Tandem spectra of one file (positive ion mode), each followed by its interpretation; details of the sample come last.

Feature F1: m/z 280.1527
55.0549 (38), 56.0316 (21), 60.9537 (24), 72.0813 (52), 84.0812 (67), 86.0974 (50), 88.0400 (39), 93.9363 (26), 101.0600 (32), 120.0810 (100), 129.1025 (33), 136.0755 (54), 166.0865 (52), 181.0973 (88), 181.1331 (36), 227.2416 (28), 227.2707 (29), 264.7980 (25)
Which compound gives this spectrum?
By mass alone: 129.1025 C6H13N2O+, 120.0810 C8H10N+, 101.0600 C5H9O2+, 88.0400 C3H6NO2+, 84.0812 C5H10N+, 72.0813 C4H10N+, 55.0549 C4H7+. Often a marker: 120.0810 (phenylalanine immonium), 84.0812 (lysine or pipecolate immonium); isomers are possible. RT = 0.9 min

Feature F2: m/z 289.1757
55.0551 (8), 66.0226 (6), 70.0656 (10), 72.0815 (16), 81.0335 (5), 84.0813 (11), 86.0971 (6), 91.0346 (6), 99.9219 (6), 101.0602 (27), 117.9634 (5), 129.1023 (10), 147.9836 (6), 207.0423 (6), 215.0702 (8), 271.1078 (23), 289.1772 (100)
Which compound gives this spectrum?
Ion formula probably C13H25N2O5+. This scan alone may not settle the call. (p = 0.90). RT = 0.9 min.
Peak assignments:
- 289.1772 C13H25N2O5+ precursor
- 129.1023 C6H13N2O+
- 101.0602 C5H9O2+
- 86.0971 C5H12N+
- 84.0813 C5H10N+
- 81.0335 C5H5O+
- 72.0815 C4H10N+
- 70.0656 C4H8N+
- 55.0551 C4H7+

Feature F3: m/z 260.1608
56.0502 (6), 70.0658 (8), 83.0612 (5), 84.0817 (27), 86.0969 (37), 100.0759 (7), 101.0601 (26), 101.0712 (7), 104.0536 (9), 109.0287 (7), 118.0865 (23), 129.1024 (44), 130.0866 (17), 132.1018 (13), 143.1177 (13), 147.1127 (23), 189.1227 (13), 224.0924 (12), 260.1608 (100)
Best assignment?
By mass alone: 147.1127 C6H15N2O2+, 130.0866 C6H12NO2+, 129.1024 C6H13N2O+, 118.0865 C5H12NO2+, 109.0287 C6H5O2+, 101.0712 C4H9N2O+, 101.0601 C5H9O2+, 100.0759 C5H10NO+, 86.0969 C5H12N+, 83.0612 C4H7N2+, 70.0658 C4H8N+, 56.0502 C3H6N+. Often a marker: 86.0969 (leucine or isoleucine immonium), 70.0658 (proline immonium); isomers are possible. RT = 0.8 min

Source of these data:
Organism: Homo sapiens
MS platform: Q Exactive
Sample: clinical group: rheumatoid arthritis; material: feces; method: C18 reverse phase, ESI positive, Q Exactive; time: visit T1; treatment: anti-inflammatory diet; extract: methanol-water (1:1)
Title: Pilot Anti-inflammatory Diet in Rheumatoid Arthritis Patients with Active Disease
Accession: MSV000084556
